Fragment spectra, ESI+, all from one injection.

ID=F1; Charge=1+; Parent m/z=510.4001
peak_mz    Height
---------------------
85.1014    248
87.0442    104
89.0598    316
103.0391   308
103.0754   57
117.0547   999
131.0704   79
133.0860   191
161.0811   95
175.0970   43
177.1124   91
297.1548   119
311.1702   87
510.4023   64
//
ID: [M+NH4]+ of C26H52O8; a weak lead is CCCCCCCCCCCCCOCCOCCOCCOCCOCCOCC(=O)OC or something close to it. Class: Carboxylic acids and derivatives. Eluted at 11.1 min.
Possible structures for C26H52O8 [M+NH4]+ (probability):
- CCCCCCCCCCCCCOCCOCCOCCOCCOCCOCC(=O)OC (0.51)
- none of these (0.49)
Fragment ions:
- 510.4023 C26H56NO8+ (precursor)
- 311.1702 C13H27O8+ (C13H29N lost)
- 297.1548 C12H25O8+
- 177.1124 C8H17O4+
- 175.0970 C8H15O4+
- 161.0811 C7H13O4+
- 131.0704 C6H11O3+
- 117.0547 C5H9O3+
- 103.0754 C5H11O2+
- 103.0391 C4H7O3+
- 89.0598 C4H9O2+
- 87.0442 C4H7O2+
- 85.1014 C6H13+

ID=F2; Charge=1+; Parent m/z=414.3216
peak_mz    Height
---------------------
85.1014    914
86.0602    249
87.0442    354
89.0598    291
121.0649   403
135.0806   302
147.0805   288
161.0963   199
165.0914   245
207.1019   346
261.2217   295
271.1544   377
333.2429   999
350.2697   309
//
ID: Best ion formula, uncertain: C23H44NO5+. This scan alone may not settle the call. Eluted at 11.1 min.
Possible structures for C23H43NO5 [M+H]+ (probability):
- dimethyl 2-(hexadecanoylamino)pentanedioate, CCCCCCCCCCCCCCCC(=O)NC(CCC(=O)OC)C(=O)OC (0.24)
- none of these (0.76)
Fragment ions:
- 350.2697 C21H36NO3+ (C2H8O2 lost)
- 333.2429 C21H33O3+ (C2H11NO2 lost)
- 271.1544 C14H23O5+ (C9H21N lost)
- 207.1019 C12H15O3+
- 165.0914 C10H13O2+
- 161.0963 C11H13O+
- 147.0805 C10H11O+
- 135.0806 C9H11O+
- 121.0649 C8H9O+
- 87.0442 C4H7O2+
- 86.0602 C4H8NO+
- 85.1014 C6H13+

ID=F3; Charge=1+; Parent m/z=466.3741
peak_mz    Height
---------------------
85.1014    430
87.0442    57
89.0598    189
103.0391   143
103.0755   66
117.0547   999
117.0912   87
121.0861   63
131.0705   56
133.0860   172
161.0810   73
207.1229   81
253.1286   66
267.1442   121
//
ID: [M+NH4]+ of C24H48O7; a weak lead is CCCCCCCCCCCCCOCCOCCOCCOCCOCC(=O)OC or something close to it. Eluted at 11.1 min.
Possible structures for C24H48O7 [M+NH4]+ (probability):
- CCCCCCCCCCCCCOCCOCCOCCOCCOCC(=O)OC (0.60)
- none of these (0.40)
Fragment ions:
- 267.1442 C11H23O7+ (C13H29N lost)
- 253.1286 C10H21O7+
- 207.1229 C9H19O5+
- 161.0810 C7H13O4+
- 131.0705 C6H11O3+
- 121.0861 C5H13O3+
- 117.0912 C6H13O2+
- 117.0547 C5H9O3+
- 103.0755 C5H11O2+
- 103.0391 C4H7O3+
- 87.0442 C4H7O2+
- 85.1014 C6H13+

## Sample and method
Source given for the study: environmental samples
Instrument: Q Exactive
Material: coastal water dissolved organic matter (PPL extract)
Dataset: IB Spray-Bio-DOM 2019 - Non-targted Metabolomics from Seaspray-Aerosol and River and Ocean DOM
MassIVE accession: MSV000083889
